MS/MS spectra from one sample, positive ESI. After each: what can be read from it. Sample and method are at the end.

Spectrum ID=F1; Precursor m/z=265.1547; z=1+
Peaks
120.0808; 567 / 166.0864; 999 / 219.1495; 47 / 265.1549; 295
[M+H]+ of C14H20N2O3; a weak lead is 2-(5-aminopentanoylamino)-3-phenylpropanoic acid, NCCCCC(=O)NC(Cc1ccccc1)C(=O)O or something close to it. Likely class: Carboxylic acids and derivatives. Estimated probability 0.51. Observed at 104 s.
Ranked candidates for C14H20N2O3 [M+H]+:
  2-(5-aminopentanoylamino)-3-phenylpropanoic acid, NCCCCC(=O)NC(Cc1ccccc1)C(=O)O, p=0.24
  2-(4-aminopentanoylamino)-3-phenylpropanoic acid, CC(N)CCC(=O)NC(Cc1ccccc1)C(=O)O, p=0.11
  2-[(4-amino-2-methylbutanoyl)amino]-3-phenylpropanoic acid, CC(CCN)C(=O)NC(Cc1ccccc1)C(=O)O, p=0.04
  other, p=0.61
Peak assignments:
  120.0808 C8H10N+
  166.0864 C9H12NO2+ loss of C5H9NO
  219.1495 C13H19N2O+ loss of CH2O2
  265.1549 precursor

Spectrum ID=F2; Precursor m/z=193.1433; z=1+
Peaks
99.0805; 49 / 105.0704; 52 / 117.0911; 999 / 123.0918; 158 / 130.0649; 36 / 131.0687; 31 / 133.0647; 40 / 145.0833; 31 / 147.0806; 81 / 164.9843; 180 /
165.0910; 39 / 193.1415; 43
C9H21O4+; most likely C9H20O4 as [M+H]+. No structure assigned. A better scan would help confirm this. Estimated probability 0.92. Observed at 109 s.
Peak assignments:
  99.0805 C6H11O+ loss of C3H10O3
  105.0704 C8H9+ loss of CH12O4
  117.0911 C6H13O2+ loss of C3H8O2
  193.1415 precursor

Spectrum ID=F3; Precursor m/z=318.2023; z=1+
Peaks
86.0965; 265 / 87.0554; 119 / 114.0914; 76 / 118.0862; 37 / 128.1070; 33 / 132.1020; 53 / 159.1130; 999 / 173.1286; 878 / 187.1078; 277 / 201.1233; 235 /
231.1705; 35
C14H28N3O5+; most likely C14H27N3O5 as [M+H]+. No structure assigned. Likely class: Carboxylic acids and derivatives. Estimated probability 0.97. Observed at 110 s.
Ranked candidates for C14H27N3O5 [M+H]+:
  Ser-Val-Leu, CC(C)CC(NC(=O)C(NC(=O)C(N)CO)C(C)C)C(=O)O, p=0.25
  Ser-Val-Ile, CCC(C)C(NC(=O)C(NC(=O)C(N)CO)C(C)C)C(=O)O, p=0.12
  other, p=0.63
Peak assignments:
  86.0965 C5H12N+
  87.0554 C3H7N2O+
  114.0914 C6H12NO+
  132.1020 C6H14NO2+
  159.1130 C7H15N2O2+
  173.1286 C8H17N2O2+
  187.1078 C8H15N2O3+
  201.1233 C9H17N2O3+

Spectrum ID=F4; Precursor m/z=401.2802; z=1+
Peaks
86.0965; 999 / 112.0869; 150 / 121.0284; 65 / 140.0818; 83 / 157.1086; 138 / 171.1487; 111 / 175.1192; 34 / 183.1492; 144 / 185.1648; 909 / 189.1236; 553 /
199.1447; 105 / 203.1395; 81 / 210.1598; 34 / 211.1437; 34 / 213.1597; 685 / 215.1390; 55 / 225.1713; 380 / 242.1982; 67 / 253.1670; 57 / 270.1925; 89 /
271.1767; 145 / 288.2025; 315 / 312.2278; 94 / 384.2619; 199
Fragments with one fitting formula: 140.0818 C6H10N3O+, 112.0869 C5H10N3+, 86.0965 C5H12N+. Often a marker: 86.0965 (leucine or isoleucine immonium); isomers are possible. Tentative formulas, best first: C24H37N2O3+, score 0.17. Observed at 111 s.

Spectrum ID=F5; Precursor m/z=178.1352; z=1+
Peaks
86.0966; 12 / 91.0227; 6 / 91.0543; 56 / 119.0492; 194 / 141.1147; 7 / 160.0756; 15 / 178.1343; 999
Fragments with one fitting formula: 91.0543 C7H7+, 86.0966 C5H12N+. Often a marker: 91.0543 (benzyl or tropylium); isomers are possible. Observed at 112 s.

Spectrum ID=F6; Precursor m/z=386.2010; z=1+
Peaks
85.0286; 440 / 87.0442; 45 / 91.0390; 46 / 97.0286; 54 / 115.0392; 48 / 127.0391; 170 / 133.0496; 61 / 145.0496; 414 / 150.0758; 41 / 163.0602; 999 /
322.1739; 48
Ion formula probably C15H32NO10+. A better scan would help confirm this. Estimated probability 0.72. Observed at 113 s.
Ranked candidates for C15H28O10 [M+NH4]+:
  CCCCOC1OC(COC2OCC(O)C(O)C2O)C(O)C(O)C1O (in silico), p=0.04
  CCC(C)OC1OC(COC2OCC(O)C(O)C2O)C(O)C(O)C1O (in silico), p=0.03
  CC(C)COC1OC(COC2OCC(O)C(O)C2O)C(O)C(O)C1O (in silico), p=0.03
  other, p=0.90
Peak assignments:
  85.0286 C4H5O2+
  87.0442 C4H7O2+
  91.0390 C3H7O3+
  97.0286 C5H5O2+
  115.0392 C5H7O3+
  127.0391 C6H7O3+
  133.0496 C5H9O4+
  145.0496 C6H9O4+
  150.0758 C5H12NO4+
  163.0602 C6H11O5+

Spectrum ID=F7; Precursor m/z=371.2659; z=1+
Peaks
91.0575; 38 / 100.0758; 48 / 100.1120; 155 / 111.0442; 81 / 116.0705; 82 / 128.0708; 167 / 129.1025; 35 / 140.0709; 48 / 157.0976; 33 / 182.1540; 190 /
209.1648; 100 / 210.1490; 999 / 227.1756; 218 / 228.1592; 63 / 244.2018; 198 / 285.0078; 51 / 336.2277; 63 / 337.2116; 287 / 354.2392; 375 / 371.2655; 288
[M+H]+ of C18H34N4O4, probably N'-[6-[(6-amino-6-oxohexanoyl)amino]hexyl]hexanediamide, NC(=O)CCCCC(=O)NCCCCCCNC(=O)CCCCC(N)=O. Estimated probability 0.75. Observed at 114 s.
Ranked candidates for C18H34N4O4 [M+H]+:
  N'-[6-[(6-amino-6-oxohexanoyl)amino]hexyl]hexanediamide, NC(=O)CCCCC(=O)NCCCCCCNC(=O)CCCCC(N)=O, p=0.75
  other, p=0.25
Peak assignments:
  100.0758 C5H10NO+ (*CCCCC(N)=O)
  100.1120 C6H14N+
  111.0442 C6H7O2+
  116.0705 C5H10NO2+
  128.0708 C6H10NO2+ (*C(=O)CCCCC(N)=O)
  140.0709 C7H10NO2+
  182.1540 C11H20NO+
  209.1648 C12H21N2O+
  210.1490 C12H20NO2+
  227.1756 C12H23N2O2+ (*CCCCCCNC(=O)CCCCC(N)=O)
  228.1592 C12H22NO3+
  244.2018 C12H26N3O2+ (*NCCCCCCNC(=O)CCCCC(N)=O)
  336.2277 C18H30N3O3+ loss of H2O + NH3
  354.2392 C18H32N3O4+ loss of NH3
  371.2655 precursor

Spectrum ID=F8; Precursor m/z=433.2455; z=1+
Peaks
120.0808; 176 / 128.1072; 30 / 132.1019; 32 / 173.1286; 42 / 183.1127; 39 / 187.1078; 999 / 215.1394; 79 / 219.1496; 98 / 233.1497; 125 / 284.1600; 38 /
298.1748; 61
C22H33N4O5+; most likely C22H32N4O5 as [M+H]+. No structure assigned. Estimated probability 0.72. Observed at 109 s.
Ranked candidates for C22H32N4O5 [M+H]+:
  CC(NC(=O)C1CCCN1C(=O)C(NC(=O)C(N)Cc1ccccc1)C(C)C)C(=O)O (in silico), p=0.04
  CCCC(NC(=O)C(N)Cc1ccccc1)C(=O)N1CCCC1C(=O)NC(C)C(=O)O (in silico), p=0.03
  CC(NC(=O)C1CCCN1C(=O)C(Cc1ccccc1)NC(=O)C(N)C(C)C)C(=O)O (in silico), p=0.03
  other, p=0.90
Peak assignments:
  120.0808 C8H10N+
  173.1286 C8H17N2O2+
  187.1078 C8H15N2O3+
  215.1394 C10H19N2O3+
  219.1496 C13H19N2O+
  233.1497 C10H21N2O4+
  298.1748 C14H24N3O4+

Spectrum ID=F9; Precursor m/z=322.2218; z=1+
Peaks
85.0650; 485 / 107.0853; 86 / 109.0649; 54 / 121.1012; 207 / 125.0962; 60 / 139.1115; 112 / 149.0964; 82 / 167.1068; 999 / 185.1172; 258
C15H32NO6+; most likely C15H28O6 as [M+NH4]+. No structure assigned. Estimated probability 0.89. Observed at 109 s.
Peak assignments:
  85.0650 C5H9O+
  107.0853 C8H11+
  109.0649 C7H9O+
  121.1012 C9H13+
  125.0962 C8H13O+
  139.1115 C9H15O+
  149.0964 C10H13O+
  167.1068 C10H15O2+

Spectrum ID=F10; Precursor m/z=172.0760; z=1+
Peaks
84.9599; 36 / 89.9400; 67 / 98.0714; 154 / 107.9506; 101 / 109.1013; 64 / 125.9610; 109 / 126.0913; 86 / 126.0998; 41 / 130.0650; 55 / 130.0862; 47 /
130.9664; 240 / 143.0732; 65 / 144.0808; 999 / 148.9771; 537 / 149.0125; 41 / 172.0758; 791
The ion is C11H10NO+. May be an in-source fragment. Observed at 111 s.

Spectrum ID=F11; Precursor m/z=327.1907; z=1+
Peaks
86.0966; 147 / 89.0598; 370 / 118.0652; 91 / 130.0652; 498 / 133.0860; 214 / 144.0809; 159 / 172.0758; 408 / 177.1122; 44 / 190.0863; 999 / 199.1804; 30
Fragments with one fitting formula: 144.0809 C10H10N+, 130.0652 C9H8N+, 118.0652 C8H8N+, 89.0598 C4H9O2+, 86.0966 C5H12N+. Often a marker: 130.0652 (indole methylene), 89.0598 (polyethylene glycol unit); isomers are possible. Tentative formulas, best first: C16H27N2O5+, score 0.17. Observed at 107 s.

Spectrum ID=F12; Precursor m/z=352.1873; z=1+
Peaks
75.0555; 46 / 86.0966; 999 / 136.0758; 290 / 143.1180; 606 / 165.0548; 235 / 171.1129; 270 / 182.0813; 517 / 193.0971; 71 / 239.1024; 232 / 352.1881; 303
[M+H]+ of C17H25N3O5; a weak lead is Gly-Ile-Tyr, CCC(C)C(NC(=O)CN)C(=O)NC(Cc1ccc(O)cc1)C(=O)O or something close to it. Estimated probability 0.52. Observed at 108 s.
Ranked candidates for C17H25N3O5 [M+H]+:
  Gly-Ile-Tyr, CCC(C)C(NC(=O)CN)C(=O)NC(Cc1ccc(O)cc1)C(=O)O, p=0.11
  Gly-Leu-Tyr, CC(C)CC(NC(=O)CN)C(=O)NC(Cc1ccc(O)cc1)C(=O)O, p=0.08
  Leu-Gly-Tyr, CC(C)CC(N)C(=O)NCC(=O)NC(Cc1ccc(O)cc1)C(=O)O, p=0.06
  Ile-Gly-Tyr, CCC(C)C(N)C(=O)NCC(=O)NC(Cc1ccc(O)cc1)C(=O)O, p=0.04
  other, p=0.71
Peak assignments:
  75.0555 C2H7N2O+
  86.0966 C5H12N+
  136.0758 C8H10NO+
  143.1180 C7H15N2O+
  165.0548 C9H9O3+
  171.1129 C8H15N2O2+
  182.0813 C9H12NO3+
  193.0971 C10H13N2O2+
  239.1024 C11H15N2O4+
  352.1881 precursor

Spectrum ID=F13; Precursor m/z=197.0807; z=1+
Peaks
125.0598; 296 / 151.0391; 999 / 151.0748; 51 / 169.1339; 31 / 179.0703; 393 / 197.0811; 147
Tentatively beta-Hydroxypropiovanillone, COc1cc(C(=O)CCO)ccc1O (C10H12O4, [M+H]+). Likely class: Organooxygen compounds. Estimated probability 0.59. Observed at 112 s.
Ranked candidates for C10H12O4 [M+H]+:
  beta-Hydroxypropiovanillone, COc1cc(C(=O)CCO)ccc1O, p=0.59
  3-hydroxy-1-(3-hydroxy-4-methoxyphenyl)propan-1-one, COc1ccc(C(=O)CCO)cc1O, p=0.03
  other, p=0.38
Peak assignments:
  125.0598 C7H9O2+ loss of C3H4O2
  151.0391 C8H7O3+ loss of C2H6O
  151.0748 C9H11O2+ loss of CH2O2
  179.0703 C10H11O3+ loss of H2O
  197.0811 precursor

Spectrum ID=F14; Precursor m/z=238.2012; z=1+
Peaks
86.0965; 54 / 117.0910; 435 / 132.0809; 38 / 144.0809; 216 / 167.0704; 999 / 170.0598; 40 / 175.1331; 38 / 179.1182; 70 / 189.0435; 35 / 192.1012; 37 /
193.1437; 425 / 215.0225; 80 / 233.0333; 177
Ion formula probably C11H28NO4+. A better scan would help confirm this. Much of the strong signal is not assigned to this ion. Observed at 110 s.

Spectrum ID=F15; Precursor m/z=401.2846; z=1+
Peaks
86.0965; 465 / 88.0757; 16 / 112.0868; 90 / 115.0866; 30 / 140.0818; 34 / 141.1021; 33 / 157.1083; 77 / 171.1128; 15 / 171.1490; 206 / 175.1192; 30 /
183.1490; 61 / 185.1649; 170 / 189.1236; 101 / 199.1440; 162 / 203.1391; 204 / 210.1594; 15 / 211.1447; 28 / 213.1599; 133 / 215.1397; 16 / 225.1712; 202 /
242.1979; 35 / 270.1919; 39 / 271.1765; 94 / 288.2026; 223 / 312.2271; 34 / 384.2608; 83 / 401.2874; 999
Fragments with one fitting formula: 157.1083 C6H13N4O+, 140.0818 C6H10N3O+, 115.0866 C5H11N2O+, 112.0868 C5H10N3+, 86.0965 C5H12N+. Often a marker: 86.0965 (leucine or isoleucine immonium); isomers are possible. Observed at 112 s.

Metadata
Source: Amycolatopsis
Instrument: Q-Exactive
Study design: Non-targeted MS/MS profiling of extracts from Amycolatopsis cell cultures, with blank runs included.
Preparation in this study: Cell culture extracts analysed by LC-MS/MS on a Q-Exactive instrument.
Method: Q-Exactive LC-MS/MS
Material: cell culture extract
Study: Amycolatopsis Extracts
Repository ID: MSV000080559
